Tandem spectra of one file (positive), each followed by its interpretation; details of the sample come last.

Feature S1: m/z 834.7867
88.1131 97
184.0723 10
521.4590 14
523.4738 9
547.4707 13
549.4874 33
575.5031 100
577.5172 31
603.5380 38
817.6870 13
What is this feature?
Fragments with one fitting formula: 88.1131 C5H14N+. Elutes at 571 s.

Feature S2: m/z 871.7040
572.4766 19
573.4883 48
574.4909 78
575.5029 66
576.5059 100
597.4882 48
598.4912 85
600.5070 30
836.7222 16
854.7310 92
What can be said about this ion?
Ion formula probably C52H96NaO8+. Another ion of the same compound would help confirm this. Confidence 0.50. Elutes at 599 s.
Fragment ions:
  598.4912 = C37H67NaO4+•
  597.4882 = C37H66NaO4+

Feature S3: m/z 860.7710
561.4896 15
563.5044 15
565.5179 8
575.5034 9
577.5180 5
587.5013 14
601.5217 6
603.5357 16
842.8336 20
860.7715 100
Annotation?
The ion is C54H102NO6+. Likely class: Glycerolipids. Confidence 1.00. Elutes at 617 s.
Fragment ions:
  860.7715 = precursor
  603.5357 = C39H71O4+
  601.5217 = C39H69O4+
  587.5013 = C38H67O4+
  577.5180 = C37H69O4+
  575.5034 = C37H67O4+
  565.5179 = C36H69O4+
  563.5044 = C36H67O4+
  561.4896 = C36H65O4+

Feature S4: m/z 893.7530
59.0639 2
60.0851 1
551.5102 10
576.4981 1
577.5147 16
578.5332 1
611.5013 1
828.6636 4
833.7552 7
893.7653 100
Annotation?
The ion is C56H102NaO6+. Another ion of the same compound would help confirm this. Elutes at 630 s.

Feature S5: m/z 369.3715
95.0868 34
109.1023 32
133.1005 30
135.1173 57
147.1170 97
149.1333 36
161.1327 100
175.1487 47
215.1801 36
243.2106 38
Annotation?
Fragments with one fitting formula: 161.1327 C12H17+, 149.1333 C11H17+, 147.1170 C11H15+, 135.1173 C10H15+, 109.1023 C8H13+, 95.0868 C7H11+. Candidate ion formulas, none certain: C24H49O2+, score 0.43. Elutes at 631 s.

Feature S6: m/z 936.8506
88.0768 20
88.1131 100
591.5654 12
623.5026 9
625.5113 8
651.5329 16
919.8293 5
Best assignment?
Fragments with one fitting formula: 88.1131 C5H14N+, 88.0768 C4H10NO+. Elutes at 651 s.

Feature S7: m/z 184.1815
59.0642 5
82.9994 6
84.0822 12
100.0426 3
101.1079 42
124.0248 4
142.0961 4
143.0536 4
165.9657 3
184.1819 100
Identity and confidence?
Ion formula probably C10H22N3+. Another ion of the same compound would help confirm this. Confidence 0.64. Elutes at 842 s.
Fragment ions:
  184.1819 = precursor
  101.1079 = C5H13N2+ (loss of C5H9N)

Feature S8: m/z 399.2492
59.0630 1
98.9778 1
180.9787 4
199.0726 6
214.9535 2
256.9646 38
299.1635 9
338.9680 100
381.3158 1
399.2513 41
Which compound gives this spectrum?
Ion formula probably C18H40O7P+. Some main peaks are unassigned, so the spectrum may be mixed. Elutes at 1124 s.

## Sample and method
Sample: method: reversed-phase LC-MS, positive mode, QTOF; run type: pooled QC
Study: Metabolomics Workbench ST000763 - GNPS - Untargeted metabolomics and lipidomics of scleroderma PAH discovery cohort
